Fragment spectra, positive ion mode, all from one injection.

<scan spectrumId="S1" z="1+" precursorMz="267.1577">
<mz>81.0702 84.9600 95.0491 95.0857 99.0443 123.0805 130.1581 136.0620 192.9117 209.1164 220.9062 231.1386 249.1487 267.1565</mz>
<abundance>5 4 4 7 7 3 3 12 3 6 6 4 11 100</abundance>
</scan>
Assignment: By mass alone: 130.1581 C8H20N+, 95.0857 C7H11+, 81.0702 C6H9+. Observed at 1.3 min.

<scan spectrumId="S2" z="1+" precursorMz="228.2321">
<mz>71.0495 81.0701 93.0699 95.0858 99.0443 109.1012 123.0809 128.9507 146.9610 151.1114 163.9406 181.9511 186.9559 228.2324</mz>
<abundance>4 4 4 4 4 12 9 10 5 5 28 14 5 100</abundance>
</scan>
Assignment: Best ion formula, uncertain: C14H30NO+. This scan alone may not settle the call. Observed at 1.3 min.

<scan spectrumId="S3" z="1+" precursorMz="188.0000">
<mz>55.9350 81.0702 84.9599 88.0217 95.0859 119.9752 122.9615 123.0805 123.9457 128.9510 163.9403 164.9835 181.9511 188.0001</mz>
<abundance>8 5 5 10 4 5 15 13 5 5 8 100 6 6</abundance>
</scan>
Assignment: Reads as inorganic or metal-containing ion. This scan alone may not settle the call. Observed at 1.4 min.

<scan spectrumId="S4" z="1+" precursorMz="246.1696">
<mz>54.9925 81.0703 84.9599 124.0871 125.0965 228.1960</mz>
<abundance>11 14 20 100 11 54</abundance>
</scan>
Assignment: Best ion formula, uncertain: C12H24NO4+. This scan alone may not settle the call. Observed at 1.4 min.

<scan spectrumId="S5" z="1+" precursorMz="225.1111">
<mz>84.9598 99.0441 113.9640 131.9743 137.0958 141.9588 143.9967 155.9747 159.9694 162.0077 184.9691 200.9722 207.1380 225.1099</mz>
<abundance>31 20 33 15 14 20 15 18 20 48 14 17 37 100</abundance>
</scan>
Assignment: Best ion formula, uncertain: C10H18NaO4+. Much of the strong signal is not assigned to this ion. Observed at 1.4 min.

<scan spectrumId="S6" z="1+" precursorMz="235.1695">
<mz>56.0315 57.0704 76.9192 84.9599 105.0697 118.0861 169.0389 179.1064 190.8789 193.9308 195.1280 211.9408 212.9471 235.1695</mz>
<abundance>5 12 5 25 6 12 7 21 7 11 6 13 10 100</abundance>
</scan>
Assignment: Losses from the precursor: C4H8 to 179.1064. Best ion formula, uncertain: C15H23O2+. Observed at 1.4 min.

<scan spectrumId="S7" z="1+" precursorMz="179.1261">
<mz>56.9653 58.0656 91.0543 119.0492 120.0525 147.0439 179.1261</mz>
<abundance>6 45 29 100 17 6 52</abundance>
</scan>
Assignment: Ion formula C11H16NO+; adduct and structure open. The selected precursor is its M+1 isotope peak. Observed at 1.4 min.

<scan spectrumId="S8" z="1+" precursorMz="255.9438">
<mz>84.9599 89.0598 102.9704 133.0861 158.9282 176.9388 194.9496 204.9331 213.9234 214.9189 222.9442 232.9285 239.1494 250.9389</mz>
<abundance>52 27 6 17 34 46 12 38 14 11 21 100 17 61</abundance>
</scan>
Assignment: Reads as inorganic or metal-containing ion. Observed at 1.5 min.

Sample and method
MS platform: Q Exactive
Study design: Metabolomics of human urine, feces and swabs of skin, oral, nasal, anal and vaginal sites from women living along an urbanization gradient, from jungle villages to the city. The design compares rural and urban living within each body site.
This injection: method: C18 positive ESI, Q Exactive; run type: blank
Study: Amerindians UrbanizationGradient
